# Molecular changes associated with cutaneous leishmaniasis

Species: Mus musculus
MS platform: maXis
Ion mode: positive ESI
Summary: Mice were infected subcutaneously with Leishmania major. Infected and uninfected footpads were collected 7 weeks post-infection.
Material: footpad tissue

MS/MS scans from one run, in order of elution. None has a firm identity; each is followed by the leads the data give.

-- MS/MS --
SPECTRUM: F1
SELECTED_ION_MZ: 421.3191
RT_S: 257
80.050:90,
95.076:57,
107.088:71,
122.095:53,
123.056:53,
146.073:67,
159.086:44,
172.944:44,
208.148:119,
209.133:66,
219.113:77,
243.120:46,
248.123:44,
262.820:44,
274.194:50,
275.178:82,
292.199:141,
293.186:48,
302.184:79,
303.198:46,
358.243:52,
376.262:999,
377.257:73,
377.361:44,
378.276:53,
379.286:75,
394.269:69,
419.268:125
Precursor loses C2H7N to 376.262. Fragments with one fitting formula: 107.088 C8H11+.

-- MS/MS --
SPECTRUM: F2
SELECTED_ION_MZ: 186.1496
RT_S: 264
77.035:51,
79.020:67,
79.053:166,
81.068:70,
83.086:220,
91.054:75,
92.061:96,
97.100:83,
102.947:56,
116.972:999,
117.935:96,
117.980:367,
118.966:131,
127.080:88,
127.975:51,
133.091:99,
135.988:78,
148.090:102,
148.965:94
Ion formula probably C10H20NO2+. Much of the strong signal is not assigned to this ion.

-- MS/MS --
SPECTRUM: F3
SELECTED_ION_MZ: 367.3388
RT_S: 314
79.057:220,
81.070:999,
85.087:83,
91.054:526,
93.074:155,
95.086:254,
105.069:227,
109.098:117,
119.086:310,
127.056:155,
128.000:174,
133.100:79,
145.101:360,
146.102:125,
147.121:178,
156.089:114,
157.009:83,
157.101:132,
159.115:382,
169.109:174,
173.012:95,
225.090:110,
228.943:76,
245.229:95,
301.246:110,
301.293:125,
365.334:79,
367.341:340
Ion formula probably C27H43+. Class: Steroids and steroid derivatives. (p = 0.79).
Structure candidates for C27H46O2 [M+H-2H2O]+, most likely first: cholest-5-ene-3beta,24-diol, CC(C)C(O)CCC(C)C1CCC2C3CC=C4CC(O)CCC4(C)C3CCC12C 24%; 4beta-hydroxy-cholesterol (LMST01010014), CC(C)CCCC(C)C1CCC2C3CC=C4C(O)C(O)CCC4(C)C3CCC12C 5%; other 71%
Fragment ions: 367.341: precursor; 301.293: C22H37+ loss of C5H6; 245.229: C18H29+; 157.101: C12H13+; 145.101: C11H13+; 127.056: C10H7+; 119.086: C9H11+; 105.069: C8H9+; 95.086: C7H11+; 91.054: C7H7+; 81.070: C6H9+

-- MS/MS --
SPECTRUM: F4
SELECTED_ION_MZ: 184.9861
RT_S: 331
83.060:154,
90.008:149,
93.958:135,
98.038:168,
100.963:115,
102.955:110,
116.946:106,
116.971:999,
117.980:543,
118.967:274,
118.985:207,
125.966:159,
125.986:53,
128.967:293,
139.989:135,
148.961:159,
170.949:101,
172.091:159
Likely inorganic or metal-containing ion. A better scan would help confirm this. (p = 0.78)

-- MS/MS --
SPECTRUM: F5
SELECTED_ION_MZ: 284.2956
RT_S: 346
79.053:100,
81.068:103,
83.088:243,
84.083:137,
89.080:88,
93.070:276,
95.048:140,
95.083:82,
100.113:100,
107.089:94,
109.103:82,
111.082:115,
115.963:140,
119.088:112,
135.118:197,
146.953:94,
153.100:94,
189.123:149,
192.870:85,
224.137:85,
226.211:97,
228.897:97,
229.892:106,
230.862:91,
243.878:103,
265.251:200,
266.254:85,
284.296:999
Ion formula probably C18H38NO+.

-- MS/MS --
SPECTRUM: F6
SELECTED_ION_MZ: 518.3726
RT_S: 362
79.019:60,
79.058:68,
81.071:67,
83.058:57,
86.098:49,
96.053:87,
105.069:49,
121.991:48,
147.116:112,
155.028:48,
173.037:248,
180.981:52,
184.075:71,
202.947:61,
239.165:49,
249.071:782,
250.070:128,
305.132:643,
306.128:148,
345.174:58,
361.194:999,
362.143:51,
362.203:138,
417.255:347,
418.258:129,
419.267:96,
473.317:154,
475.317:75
Precursor loses C2H7N to 473.317. Fragments with one fitting formula: 81.071 C6H9+.

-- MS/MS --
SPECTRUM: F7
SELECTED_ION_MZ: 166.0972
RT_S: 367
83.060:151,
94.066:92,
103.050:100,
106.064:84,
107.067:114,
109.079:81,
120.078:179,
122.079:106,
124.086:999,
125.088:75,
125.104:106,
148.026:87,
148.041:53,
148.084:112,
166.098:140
C8H12N3O+; most likely C8H11N3O as [M+H]+. No structure assigned. A better scan would help confirm this. (p = 0.79).
Fragment ions: 166.098: precursor; 124.086: C6H10N3+ loss of C2H2O; 94.066: C6H8N+ loss of C2H4N2O; 83.060: C4H7N2+ loss of C4H5NO
